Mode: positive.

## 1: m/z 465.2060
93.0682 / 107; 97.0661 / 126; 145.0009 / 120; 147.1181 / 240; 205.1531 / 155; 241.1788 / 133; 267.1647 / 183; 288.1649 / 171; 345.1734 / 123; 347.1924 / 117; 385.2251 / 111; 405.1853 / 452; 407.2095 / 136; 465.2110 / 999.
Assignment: Ion formula probably C22H34NaO9+. This scan alone may not settle the call. tR 4.8 min.

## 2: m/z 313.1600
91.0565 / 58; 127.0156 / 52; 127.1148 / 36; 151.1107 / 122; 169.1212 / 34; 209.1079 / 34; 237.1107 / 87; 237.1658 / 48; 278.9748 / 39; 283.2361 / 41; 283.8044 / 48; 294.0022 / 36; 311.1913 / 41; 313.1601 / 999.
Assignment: Ion formula probably C14H26NaO6+. This scan alone may not settle the call. tR 4.8 min.

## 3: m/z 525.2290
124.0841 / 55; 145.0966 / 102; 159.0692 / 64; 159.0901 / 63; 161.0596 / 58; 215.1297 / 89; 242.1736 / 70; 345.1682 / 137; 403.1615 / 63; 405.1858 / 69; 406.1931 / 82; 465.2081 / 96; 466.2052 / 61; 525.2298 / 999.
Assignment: Ion formula probably C24H38NaO11+. This scan alone may not settle the call. tR 4.8 min.

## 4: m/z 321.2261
89.0523 / 19; 123.0825 / 20; 128.9898 / 20; 137.0575 / 29; 139.1460 / 18; 144.0915 / 19; 171.1371 / 999 (C10H19O2+ loss of C6H14O4); 172.1391 / 125; 263.1535 / 22; 268.1642 / 22; 305.1108 / 16; 319.1413 / 24; 319.2166 / 18; 319.3074 / 21.
Assignment: [M+H]+ of C16H32O6, probably 2-[2-[2-(2-hydroxyethoxy)ethoxy]ethoxy]ethyl octanoate, CCCCCCCC(=O)OCCOCCOCCOCCO. Likely class: Fatty Acyls. This scan alone may not settle the call. tR 4.8 min.
Candidates for C16H32O6 [M+H]+, with the chance of each: 2-[2-[2-(2-hydroxyethoxy)ethoxy]ethoxy]ethyl octanoate, CCCCCCCC(=O)OCCOCCOCCOCCO, p=0.74 | not listed, p=0.26

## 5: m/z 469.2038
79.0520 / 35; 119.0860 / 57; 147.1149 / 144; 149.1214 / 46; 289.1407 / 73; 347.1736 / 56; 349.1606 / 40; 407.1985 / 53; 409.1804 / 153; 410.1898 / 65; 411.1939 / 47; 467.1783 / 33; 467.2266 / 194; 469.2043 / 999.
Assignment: Ion formula probably C21H34NaO10+. tR 4.8 min.

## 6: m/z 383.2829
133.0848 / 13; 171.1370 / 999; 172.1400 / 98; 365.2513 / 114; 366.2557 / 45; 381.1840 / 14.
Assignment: Ranked ion formulas (unconfirmed): C20H39N4OS+ (score 0.24, explains 58%). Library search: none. tR 4.8 min.

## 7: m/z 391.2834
119.0825 / 107; 161.1313 / 131 (C12H17+); 199.1469 / 143 (C15H19+ loss of C9H20O4); 201.1595 / 94; 215.1779 / 94 (C16H23+ loss of C8H16O4); 227.1747 / 169; 309.2571 / 118 (C23H33+ loss of CH6O4); 313.1609 / 96; 327.2652 / 208; 337.2601 / 175; 355.2616 / 351 (C24H35O2+ loss of 2 H2O); 373.2729 / 918 (C24H37O3+ loss of H2O); 389.2398 / 999; 391.2815 / 325 (C24H39O4+ (precursor)).
Assignment: The ion is C24H39O4+. This scan alone may not settle the call. tR 4.8 min.

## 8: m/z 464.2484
91.0500 / 100; 119.0851 / 160 (C9H11+); 147.1165 / 999 (C11H15+); 148.1206 / 133; 187.1468 / 122 (C14H19+); 205.1548 / 165; 207.1361 / 155; 265.1777 / 68 (C16H25O3+ loss of C5H13NO7); 327.1772 / 75; 375.1303 / 65; 385.2277 / 88; 387.2003 / 255 (C19H31O8+ loss of C2H7NO2); 388.2077 / 123 (C19H32O8+•); 407.2020 / 96.
Assignment: Ion formula probably C21H38NO10+. tR 4.9 min.

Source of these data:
Sample origin: Homo sapiens
MS platform: maXis
Study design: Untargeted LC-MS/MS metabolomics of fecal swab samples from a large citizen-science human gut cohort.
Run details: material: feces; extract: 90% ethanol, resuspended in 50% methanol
Data set: AmericanGut3K dataset
